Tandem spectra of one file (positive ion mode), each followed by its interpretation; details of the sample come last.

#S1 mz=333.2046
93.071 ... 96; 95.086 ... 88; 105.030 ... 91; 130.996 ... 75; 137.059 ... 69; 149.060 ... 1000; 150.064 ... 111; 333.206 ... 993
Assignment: Small ions: 95.086 C7H11+. Tentative formulas, best first: C18H30NaO4+ (score 0.15, explains 56%). Retention 6.2 min.

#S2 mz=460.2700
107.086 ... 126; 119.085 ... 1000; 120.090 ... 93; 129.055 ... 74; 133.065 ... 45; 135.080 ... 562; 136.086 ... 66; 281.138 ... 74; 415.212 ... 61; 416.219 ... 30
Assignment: Small ions: 135.080 C9H11O+, 129.055 C6H9O3+, 119.085 C9H11+, 107.086 C8H11+. Tentative formulas, best first: C26H38NO6+ (score 0.85, explains 83%). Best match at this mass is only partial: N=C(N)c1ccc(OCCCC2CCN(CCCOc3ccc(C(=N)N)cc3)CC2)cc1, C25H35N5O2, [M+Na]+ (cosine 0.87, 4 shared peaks). Retention 6.3 min.

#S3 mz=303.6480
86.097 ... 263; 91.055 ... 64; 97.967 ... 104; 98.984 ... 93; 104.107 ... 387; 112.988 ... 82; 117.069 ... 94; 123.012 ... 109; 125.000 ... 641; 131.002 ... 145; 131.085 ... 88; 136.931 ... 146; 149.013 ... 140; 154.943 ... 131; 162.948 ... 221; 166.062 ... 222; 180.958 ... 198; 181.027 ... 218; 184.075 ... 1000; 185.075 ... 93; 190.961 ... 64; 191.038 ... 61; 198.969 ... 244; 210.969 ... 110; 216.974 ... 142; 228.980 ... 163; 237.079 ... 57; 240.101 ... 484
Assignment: Small ions: 86.097 C5H12N+. Retention 6.8 min.

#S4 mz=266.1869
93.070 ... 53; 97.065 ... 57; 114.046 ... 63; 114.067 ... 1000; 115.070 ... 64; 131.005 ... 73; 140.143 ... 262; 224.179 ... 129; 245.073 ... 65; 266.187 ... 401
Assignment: Small ions: 140.143 C9H18N+, 97.065 C6H9O+, 93.070 C7H9+. Retention 5.2 min.

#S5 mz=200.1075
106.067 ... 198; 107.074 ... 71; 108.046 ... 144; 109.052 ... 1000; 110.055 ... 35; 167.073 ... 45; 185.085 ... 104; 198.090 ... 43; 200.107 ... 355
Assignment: C13H14NO+; most likely C13H13NO as [M+H]+. No structure assigned. Class: Benzene and substituted derivatives. This scan alone may not settle the call. Estimated probability 0.93. Retention 5.6 min.

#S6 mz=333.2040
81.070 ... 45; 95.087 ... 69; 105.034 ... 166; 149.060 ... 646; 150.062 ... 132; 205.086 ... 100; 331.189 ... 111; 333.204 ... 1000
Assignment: Small ions: 81.070 C6H9+. Tentative formulas, best first: C18H30NaO4+ (score 0.11, explains 65%). Retention 5.8 min.

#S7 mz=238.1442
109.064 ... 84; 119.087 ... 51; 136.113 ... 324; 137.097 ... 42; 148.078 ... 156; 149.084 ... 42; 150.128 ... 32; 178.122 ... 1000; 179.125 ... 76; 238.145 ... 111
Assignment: Mass differences fit C2H4O2 to 178.122. C13H20NO3+; most likely C13H19NO3 as [M+H]+. No structure assigned. Estimated probability 0.86. Retention 5.4 min.

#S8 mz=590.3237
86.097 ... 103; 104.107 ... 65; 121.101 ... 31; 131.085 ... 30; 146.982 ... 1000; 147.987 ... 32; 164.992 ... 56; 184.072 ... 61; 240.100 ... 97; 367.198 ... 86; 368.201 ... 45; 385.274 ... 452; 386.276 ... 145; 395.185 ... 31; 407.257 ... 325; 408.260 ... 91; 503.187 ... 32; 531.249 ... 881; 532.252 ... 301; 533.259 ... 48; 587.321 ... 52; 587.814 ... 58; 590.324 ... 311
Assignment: Mass differences fit C3H9N to 531.249. A weak lead: LPC 22:6, C30H50NO7P, [M+Na]+. Estimated probability 0.66. Retention 6.8 min.

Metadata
Source given for the study: food metagenome
Acquired on: maXis
Preparation in this study: Standard ethanol extraction; C18 reversed-phase UHPLC; Bruker maXis Impact Q-TOF, positive polarity data-dependent MS/MS.
Sample metadata: method: C18 RP-UHPLC, positive polarity, Bruker maXis Impact; treatment: cooked; extract: ethanol
Project: GFOP - Food - Plate5 meat
